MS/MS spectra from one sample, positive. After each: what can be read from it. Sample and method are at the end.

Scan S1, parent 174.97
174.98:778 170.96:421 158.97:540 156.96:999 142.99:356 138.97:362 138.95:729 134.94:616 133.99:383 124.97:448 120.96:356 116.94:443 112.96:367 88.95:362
Reads as inorganic or metal-containing ion. It comes off at 4.7 min.

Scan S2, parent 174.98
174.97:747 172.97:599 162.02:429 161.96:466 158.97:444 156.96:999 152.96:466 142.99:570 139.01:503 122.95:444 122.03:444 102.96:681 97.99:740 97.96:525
Reads as inorganic or metal-containing ion. It comes off at 4.7 min.

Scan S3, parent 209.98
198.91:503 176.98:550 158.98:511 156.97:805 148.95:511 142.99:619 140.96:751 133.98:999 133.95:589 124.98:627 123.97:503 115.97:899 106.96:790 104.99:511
Reads as inorganic or metal-containing ion. It comes off at 4.7 min.

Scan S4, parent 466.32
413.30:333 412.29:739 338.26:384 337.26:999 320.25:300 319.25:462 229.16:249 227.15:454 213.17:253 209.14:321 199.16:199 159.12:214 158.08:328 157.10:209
Likely glycocholic acid, CC(CCC(=O)NCC(=O)O)C1CCC2C3C(O)CC4CC(O)CCC4(C)C3CC(O)C12C (C26H43NO6, [M+H]+). A better scan would help confirm this. It comes off at 4.7 min.
Ranked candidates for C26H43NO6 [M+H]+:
glycocholic acid, CC(CCC(=O)NCC(=O)O)C1CCC2C3C(O)CC4CC(O)CCC4(C)C3CC(O)C12C (79%)
something else (21%)

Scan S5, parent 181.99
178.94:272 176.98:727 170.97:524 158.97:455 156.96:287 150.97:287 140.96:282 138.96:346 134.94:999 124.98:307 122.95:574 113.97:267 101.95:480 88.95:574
Reads as inorganic or metal-containing ion. It comes off at 4.7 min.

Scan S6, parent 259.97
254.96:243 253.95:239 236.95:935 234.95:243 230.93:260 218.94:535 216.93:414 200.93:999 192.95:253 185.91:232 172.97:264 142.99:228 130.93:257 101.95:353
Reads as inorganic or metal-containing ion. It comes off at 4.7 min.

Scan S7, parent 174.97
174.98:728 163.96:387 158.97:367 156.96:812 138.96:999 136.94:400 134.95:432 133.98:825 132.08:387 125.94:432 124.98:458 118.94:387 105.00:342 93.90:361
Reads as inorganic or metal-containing ion. It comes off at 4.7 min.

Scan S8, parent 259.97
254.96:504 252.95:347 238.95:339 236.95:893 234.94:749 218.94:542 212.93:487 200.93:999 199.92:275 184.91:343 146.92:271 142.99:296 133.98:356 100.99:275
Reads as inorganic or metal-containing ion. It comes off at 4.7 min.

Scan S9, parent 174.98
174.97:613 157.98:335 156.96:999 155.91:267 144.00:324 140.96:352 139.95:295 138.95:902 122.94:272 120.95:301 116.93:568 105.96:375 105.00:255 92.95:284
Reads as inorganic or metal-containing ion. It comes off at 4.8 min.

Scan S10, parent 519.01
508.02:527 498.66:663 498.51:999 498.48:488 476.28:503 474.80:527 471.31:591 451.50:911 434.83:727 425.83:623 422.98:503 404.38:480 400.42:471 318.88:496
Reads as inorganic or metal-containing ion. It comes off at 4.8 min.

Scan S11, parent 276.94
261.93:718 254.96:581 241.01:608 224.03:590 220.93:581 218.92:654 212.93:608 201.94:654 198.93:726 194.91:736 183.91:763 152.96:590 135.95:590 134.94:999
Reads as inorganic or metal-containing ion. It comes off at 4.8 min.

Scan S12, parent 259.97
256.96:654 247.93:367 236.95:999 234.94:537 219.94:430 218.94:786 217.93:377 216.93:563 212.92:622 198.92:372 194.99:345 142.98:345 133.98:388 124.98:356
Reads as inorganic or metal-containing ion. It comes off at 4.8 min.

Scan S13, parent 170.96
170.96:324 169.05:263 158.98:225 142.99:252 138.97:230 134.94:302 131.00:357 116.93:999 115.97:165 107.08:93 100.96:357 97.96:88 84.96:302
Reads as inorganic or metal-containing ion. It comes off at 4.8 min.

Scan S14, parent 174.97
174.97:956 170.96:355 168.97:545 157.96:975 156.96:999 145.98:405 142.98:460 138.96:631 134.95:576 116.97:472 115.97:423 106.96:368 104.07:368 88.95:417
Reads as inorganic or metal-containing ion. It comes off at 4.9 min.

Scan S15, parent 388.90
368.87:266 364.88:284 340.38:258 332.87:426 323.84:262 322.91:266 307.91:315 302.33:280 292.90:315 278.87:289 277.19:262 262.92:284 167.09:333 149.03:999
Reads as inorganic or metal-containing ion. It comes off at 4.9 min.

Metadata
Organism: Homo sapiens
Acquired on: maXis
Clinical group: cystic fibrosis
Method: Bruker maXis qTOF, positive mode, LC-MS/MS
Extract: ethyl acetate then methanol
Material: sputum
Data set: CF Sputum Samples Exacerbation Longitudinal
